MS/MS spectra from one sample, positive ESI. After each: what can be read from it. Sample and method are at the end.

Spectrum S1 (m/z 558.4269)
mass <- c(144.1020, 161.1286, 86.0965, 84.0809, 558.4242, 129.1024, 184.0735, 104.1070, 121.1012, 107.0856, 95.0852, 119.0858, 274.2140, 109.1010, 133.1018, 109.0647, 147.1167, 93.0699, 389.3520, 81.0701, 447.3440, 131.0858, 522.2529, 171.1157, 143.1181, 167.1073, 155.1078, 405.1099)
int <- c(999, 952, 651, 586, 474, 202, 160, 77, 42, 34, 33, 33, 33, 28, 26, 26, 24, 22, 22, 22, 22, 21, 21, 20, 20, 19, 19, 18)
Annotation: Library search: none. No confident formula. Fragments with one fitting formula: 161.1286 C7H17N2O2+, 144.1020 C7H14NO2+, 86.0965 C5H12N+. Retention 10.2 min.

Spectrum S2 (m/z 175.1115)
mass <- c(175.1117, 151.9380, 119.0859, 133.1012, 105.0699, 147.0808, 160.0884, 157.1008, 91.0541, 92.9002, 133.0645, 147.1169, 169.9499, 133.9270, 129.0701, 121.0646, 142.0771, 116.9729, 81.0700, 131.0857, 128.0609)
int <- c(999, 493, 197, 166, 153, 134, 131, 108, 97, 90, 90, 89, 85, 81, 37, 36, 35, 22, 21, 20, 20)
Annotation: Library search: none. No confident formula. Fragments with one fitting formula: 133.1012 C10H13+, 119.0859 C9H11+, 105.0699 C8H9+. Retention 10.4 min.

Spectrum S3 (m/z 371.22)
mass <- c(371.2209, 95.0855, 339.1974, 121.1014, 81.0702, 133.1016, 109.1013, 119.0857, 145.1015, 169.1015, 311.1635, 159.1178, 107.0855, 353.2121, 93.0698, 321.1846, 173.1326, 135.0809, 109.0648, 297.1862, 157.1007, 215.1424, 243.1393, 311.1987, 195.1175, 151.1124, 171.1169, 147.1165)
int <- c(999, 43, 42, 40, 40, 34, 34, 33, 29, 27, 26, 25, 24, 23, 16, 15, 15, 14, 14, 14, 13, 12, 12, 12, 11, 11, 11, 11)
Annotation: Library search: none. No confident formula. Fragments with one fitting formula: 121.1014 C9H13+, 95.0855 C7H11+, 81.0702 C6H9+. Retention 10.5 min.

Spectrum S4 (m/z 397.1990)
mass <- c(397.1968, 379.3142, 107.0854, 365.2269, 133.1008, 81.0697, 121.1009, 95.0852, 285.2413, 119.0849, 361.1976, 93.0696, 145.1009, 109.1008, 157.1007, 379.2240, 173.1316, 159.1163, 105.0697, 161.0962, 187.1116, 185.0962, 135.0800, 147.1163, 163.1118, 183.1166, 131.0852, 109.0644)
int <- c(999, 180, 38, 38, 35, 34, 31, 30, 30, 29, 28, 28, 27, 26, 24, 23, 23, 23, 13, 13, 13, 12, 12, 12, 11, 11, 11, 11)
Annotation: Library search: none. No confident formula. Fragments with one fitting formula: 133.1008 C10H13+, 107.0854 C8H11+, 81.0697 C6H9+. Retention 10.6 min.

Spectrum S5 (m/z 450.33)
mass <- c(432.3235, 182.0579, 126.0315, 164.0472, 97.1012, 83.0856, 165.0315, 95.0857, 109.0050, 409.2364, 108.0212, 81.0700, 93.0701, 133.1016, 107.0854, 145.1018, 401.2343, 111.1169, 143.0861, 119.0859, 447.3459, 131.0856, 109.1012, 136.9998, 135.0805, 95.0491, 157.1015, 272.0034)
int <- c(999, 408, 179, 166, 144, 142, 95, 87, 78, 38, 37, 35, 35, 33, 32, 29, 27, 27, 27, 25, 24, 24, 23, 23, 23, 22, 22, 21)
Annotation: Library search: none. No confident formula. Fragments with one fitting formula: 97.1012 C7H13+, 95.0857 C7H11+, 83.0856 C6H11+. Retention 10.6 min.

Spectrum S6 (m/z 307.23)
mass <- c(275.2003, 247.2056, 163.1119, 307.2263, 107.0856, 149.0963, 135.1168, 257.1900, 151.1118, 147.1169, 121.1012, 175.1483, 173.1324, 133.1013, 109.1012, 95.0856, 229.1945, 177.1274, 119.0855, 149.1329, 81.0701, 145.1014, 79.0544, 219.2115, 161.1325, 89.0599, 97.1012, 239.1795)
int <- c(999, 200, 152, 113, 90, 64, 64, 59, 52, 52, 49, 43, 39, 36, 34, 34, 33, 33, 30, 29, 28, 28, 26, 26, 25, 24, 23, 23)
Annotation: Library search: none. No confident formula. Fragments with one fitting formula: 107.0856 C8H11+. Retention 10.7 min.

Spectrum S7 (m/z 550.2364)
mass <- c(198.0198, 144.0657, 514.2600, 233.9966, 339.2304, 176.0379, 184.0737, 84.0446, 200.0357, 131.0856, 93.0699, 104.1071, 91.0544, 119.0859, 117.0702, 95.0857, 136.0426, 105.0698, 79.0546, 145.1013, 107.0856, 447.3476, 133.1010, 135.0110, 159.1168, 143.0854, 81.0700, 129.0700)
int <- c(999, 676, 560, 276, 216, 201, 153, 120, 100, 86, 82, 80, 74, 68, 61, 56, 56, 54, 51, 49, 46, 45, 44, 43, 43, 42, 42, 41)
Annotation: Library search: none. No confident formula. Fragments with one fitting formula: 144.0657 C6H10NO3+, 131.0856 C10H11+, 84.0446 C4H6NO+. Retention 10.8 min.

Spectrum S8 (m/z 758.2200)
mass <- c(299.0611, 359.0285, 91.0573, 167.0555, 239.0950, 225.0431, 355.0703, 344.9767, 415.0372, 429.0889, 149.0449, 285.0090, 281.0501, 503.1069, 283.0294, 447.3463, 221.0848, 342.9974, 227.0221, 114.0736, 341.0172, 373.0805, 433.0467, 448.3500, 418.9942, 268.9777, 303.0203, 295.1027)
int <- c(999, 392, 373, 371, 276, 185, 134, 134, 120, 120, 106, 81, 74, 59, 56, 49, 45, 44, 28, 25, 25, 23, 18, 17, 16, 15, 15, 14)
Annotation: Likely siloxane background ion. (p = 0.95). Retention 11.9 min.

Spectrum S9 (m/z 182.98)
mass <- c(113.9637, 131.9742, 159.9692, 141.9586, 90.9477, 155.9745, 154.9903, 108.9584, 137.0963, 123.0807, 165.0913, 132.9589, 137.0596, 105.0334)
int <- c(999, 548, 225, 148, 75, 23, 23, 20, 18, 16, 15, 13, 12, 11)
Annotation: Likely inorganic or metal-containing ion. (p = 0.80). Retention 14.1 min.

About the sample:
Source given for the study: environmental samples
Mass spectrometer: Q Exactive
Sample metadata: material: seawater dissolved organic matter; latitude and longitude as deposited: 34.85 N, 121.42 W; method: C18 reverse phase, positive ESI, Q Exactive; extract: PPL solid-phase extraction, methanol elution
Study: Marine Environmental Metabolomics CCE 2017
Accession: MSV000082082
